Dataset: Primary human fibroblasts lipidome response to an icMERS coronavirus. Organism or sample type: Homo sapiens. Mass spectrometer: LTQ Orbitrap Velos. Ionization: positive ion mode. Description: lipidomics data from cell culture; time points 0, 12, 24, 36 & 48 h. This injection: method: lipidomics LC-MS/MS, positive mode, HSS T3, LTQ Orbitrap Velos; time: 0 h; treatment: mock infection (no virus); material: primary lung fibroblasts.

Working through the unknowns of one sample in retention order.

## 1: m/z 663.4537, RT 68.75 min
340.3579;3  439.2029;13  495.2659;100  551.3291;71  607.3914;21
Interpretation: Likely Tris(2,4-di-tert-butylphenyl)phosphate, CC(C)(C)c1ccc(OP(=O)(Oc2ccc(C(C)(C)C)cc2C(C)(C)C)Oc2ccc(C(C)(C)C)cc2C(C)(C)C)c(C(C)(C)C)c1 (C42H63O4P, [M+H]+). Likely class: Organic phosphoric acids and derivatives. (p = 0.80).
Annotated peaks: m/z 607.3914 C38H56O4P+ (C4H8 lost); m/z 551.3291 C34H48O4P+; m/z 495.2659 C30H40O4P+; m/z 439.2029 C26H32O4P+
Ranked candidates for C42H63O4P [M+H]+: Tris(2,4-di-tert-butylphenyl)phosphate, CC(C)(C)c1ccc(OP(=O)(Oc2ccc(C(C)(C)C)cc2C(C)(C)C)Oc2ccc(C(C)(C)C)cc2C(C)(C)C)c(C(C)(C)C)c1 (0.80); tris(3,5-ditert-butylphenyl) phosphate, CC(C)(C)c1cc(OP(=O)(Oc2cc(C(C)(C)C)cc(C(C)(C)C)c2)Oc2cc(C(C)(C)C)cc(C(C)(C)C)c2)cc(C(C)(C)C)c1 (0.04); none of these (0.16)

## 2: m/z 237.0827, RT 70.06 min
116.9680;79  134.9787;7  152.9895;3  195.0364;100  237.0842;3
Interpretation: Probably not a sample metabolite as such: calcium adduct ion, CaC8H21O3S+. (p = 0.93)

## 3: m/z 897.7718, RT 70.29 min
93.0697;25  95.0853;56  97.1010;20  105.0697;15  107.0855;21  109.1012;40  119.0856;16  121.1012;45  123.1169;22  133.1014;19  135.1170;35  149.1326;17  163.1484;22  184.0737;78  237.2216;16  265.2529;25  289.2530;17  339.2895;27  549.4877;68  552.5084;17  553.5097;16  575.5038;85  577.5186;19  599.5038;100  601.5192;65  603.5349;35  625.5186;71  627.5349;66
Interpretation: Small ions: 163.1484 C12H19+, 149.1326 C11H17+, 135.1170 C10H15+, 133.1014 C10H13+, 123.1169 C9H15+, 121.1012 C9H13+, 119.0856 C9H11+, 109.1012 C8H13+, 107.0855 C8H11+, 105.0697 C8H9+, 97.1010 C7H13+, 95.0853 C7H11+, 93.0697 C7H9+.

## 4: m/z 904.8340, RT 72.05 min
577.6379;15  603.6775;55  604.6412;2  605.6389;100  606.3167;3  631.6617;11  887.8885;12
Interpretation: Ion formula C57H110NO6+; adduct and structure open. This scan alone may not settle the call.

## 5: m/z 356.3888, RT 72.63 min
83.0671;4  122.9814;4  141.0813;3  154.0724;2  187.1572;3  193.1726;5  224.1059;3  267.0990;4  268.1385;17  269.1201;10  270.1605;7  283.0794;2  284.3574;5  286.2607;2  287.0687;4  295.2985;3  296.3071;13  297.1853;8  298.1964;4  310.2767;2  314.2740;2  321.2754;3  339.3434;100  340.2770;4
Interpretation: Ion formula C23H50NO+; adduct and structure open. This scan alone may not settle the call. Much of the strong signal is not assigned to this ion.

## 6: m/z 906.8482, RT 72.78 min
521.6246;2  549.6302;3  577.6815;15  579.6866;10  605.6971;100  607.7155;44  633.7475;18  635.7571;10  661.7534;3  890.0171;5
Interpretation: C57H112NO6+; most likely C57H108O6 as [M+NH4]+. No structure assigned. (p = 0.78).
Annotated peaks: m/z 605.6971 C43H89+

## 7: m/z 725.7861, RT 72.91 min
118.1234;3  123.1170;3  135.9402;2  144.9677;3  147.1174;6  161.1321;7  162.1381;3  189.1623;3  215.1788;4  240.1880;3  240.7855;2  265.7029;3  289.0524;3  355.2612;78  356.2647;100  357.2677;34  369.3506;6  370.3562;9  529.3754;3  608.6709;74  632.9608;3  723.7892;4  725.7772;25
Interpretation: Small ions: 161.1321 C12H17+, 147.1174 C11H15+.

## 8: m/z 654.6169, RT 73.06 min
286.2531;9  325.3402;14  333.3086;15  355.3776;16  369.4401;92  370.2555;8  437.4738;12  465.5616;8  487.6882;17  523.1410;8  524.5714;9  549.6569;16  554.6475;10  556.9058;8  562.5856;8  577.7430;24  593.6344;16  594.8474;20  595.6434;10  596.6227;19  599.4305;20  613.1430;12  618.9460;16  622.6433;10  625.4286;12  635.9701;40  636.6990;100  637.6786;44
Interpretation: Ion formula probably C44H80NO2+. This scan alone may not settle the call.

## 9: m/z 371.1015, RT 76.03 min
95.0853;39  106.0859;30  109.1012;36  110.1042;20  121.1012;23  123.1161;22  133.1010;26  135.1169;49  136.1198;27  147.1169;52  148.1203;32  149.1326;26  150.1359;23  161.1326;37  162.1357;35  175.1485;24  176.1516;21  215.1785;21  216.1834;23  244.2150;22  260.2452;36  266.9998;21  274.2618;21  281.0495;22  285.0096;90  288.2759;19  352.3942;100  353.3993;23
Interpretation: Small ions: 161.1326 C12H17+, 149.1326 C11H17+, 147.1169 C11H15+, 135.1169 C10H15+, 133.1010 C10H13+, 123.1161 C9H15+, 121.1012 C9H13+, 109.1012 C8H13+, 106.0859 C4H12NO2+, 95.0853 C7H11+.

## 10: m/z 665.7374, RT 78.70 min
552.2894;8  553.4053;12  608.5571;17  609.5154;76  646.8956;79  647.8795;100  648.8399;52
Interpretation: Likely inorganic or metal-containing ion. (p = 0.80)

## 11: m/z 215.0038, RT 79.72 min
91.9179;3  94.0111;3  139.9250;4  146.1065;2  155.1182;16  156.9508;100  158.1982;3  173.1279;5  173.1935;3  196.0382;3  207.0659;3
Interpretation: Likely inorganic or metal-containing ion. (p = 0.80)

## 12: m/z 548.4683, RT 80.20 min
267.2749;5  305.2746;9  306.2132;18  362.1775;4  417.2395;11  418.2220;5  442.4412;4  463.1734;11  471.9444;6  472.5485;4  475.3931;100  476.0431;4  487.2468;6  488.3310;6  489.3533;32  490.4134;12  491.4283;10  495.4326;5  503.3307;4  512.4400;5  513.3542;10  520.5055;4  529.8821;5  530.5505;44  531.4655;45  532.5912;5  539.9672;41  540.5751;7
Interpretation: Ion formula probably C34H62NO4+. Much of the strong signal is not assigned to this ion.

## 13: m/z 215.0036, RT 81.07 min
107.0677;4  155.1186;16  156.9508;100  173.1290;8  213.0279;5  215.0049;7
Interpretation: Likely inorganic or metal-containing ion. (p = 0.80)

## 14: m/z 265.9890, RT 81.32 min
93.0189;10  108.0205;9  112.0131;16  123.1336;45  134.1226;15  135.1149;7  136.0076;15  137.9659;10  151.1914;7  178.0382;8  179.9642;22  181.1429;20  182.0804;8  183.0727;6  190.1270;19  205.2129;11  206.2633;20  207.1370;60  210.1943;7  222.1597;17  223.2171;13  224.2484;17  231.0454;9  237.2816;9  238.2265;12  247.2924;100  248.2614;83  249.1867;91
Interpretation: Likely inorganic or metal-containing ion. This scan alone may not settle the call. (p = 0.78)

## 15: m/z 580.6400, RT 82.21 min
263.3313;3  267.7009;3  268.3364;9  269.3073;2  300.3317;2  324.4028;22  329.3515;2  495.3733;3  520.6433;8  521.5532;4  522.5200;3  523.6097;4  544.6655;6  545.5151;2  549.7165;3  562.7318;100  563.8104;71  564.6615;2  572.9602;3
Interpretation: Likely inorganic or metal-containing ion. (p = 0.65)

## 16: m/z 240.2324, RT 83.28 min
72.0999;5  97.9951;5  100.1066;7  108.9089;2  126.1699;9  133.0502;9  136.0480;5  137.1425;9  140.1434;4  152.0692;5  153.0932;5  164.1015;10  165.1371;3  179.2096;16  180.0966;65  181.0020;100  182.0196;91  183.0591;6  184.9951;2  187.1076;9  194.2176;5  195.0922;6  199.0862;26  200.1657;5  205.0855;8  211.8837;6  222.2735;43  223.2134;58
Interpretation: Ion formula probably C15H30NO+. Much of the strong signal is not assigned to this ion.

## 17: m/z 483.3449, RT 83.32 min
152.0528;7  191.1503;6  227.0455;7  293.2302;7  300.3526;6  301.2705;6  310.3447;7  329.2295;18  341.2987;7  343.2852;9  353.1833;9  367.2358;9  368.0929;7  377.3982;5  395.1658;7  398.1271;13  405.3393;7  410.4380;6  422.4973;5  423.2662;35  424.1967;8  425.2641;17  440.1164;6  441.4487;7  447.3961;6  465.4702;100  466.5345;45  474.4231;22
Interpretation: Ion formula probably C29H48NaO4+. This ion alone may not settle the call. Much of the strong signal is not assigned to this ion.

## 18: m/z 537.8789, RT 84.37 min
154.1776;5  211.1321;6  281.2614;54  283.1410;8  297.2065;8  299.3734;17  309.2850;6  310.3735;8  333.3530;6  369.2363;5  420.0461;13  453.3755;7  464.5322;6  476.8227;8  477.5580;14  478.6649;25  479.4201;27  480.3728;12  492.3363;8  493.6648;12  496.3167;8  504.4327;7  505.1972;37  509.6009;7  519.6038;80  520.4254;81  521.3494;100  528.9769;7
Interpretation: Likely inorganic or metal-containing ion. This scan alone may not settle the call. (p = 0.78)

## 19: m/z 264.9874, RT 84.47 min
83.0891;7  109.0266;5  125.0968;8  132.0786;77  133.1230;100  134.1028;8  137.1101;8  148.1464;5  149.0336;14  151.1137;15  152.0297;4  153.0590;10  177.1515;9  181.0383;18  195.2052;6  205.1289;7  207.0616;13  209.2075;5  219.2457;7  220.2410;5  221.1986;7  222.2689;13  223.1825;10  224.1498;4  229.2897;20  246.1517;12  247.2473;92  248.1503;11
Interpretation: Unknown.
